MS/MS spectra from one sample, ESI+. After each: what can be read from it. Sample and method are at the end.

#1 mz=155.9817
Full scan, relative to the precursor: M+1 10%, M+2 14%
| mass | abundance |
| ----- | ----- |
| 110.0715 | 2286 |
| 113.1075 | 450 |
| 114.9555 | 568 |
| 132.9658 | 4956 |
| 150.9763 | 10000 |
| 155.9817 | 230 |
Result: Reads as inorganic or metal-containing ion. (p = 0.80). RT = 20.5 min Collision energy 35.

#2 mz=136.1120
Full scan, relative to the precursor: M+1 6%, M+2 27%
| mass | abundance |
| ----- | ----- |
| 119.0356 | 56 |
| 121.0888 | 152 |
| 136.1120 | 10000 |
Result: Composition C9H14N+; not identified further. This scan alone may not settle the call. (p = 0.98). RT = 20.4 min Collision energy 35.
Peaks:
121.0888 = C8H11N+•
136.1120 = precursor

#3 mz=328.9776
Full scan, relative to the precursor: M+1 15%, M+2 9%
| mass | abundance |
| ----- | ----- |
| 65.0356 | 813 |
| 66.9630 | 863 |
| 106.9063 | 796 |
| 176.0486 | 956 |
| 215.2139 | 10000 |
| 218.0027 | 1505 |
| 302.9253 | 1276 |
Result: Reads as inorganic or metal-containing ion. This scan alone may not settle the call. (p = 0.78). RT = 20.5 min Collision energy 35.

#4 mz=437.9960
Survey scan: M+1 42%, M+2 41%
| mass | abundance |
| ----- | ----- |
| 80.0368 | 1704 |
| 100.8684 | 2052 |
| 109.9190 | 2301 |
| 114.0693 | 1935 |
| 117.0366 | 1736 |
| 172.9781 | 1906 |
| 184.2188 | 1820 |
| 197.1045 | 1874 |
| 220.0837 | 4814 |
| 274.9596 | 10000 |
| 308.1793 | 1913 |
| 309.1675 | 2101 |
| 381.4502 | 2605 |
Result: Reads as inorganic or metal-containing ion. This scan alone may not settle the call. (p = 0.78). RT = 20.4 min Collision energy 35.

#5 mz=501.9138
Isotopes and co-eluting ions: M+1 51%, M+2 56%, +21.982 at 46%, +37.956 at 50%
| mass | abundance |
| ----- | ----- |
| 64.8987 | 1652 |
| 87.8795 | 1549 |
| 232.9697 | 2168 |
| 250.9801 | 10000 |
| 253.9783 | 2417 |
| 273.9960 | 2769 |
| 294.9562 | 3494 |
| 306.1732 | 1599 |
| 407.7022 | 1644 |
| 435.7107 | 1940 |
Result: Reads as inorganic or metal-containing ion. (p = 0.80). RT = 20.4 min Collision energy 35.

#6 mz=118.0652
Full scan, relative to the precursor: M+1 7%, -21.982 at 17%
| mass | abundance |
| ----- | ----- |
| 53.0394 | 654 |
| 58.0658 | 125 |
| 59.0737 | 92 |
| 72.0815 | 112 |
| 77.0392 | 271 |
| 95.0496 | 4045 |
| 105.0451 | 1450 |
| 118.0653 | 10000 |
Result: Tentative composition C8H8N+. RT = 20.4 min Collision energy 35.

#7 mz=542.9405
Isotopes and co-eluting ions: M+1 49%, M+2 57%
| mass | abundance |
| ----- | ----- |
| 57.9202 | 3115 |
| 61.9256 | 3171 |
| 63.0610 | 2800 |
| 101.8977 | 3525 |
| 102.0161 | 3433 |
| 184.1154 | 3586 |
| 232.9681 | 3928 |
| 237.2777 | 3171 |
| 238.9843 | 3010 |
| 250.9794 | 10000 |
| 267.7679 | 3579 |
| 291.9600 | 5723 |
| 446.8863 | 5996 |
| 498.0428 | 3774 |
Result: Reads as inorganic or metal-containing ion. (p = 0.65). RT = 20.4 min Collision energy 35.

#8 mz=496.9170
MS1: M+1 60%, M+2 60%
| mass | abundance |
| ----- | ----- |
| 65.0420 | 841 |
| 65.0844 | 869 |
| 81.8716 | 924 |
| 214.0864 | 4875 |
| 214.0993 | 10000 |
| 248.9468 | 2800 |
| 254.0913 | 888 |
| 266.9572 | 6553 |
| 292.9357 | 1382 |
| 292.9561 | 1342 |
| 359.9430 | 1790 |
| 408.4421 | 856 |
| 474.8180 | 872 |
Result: Reads as inorganic or metal-containing ion. This scan alone may not settle the call. (p = 0.78). RT = 20.4 min Collision energy 35.

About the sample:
Acquired on: Q Exactive
Material: standard mix of compounds in water
Run type: standard
Method: HILIC positive mode DDA
Run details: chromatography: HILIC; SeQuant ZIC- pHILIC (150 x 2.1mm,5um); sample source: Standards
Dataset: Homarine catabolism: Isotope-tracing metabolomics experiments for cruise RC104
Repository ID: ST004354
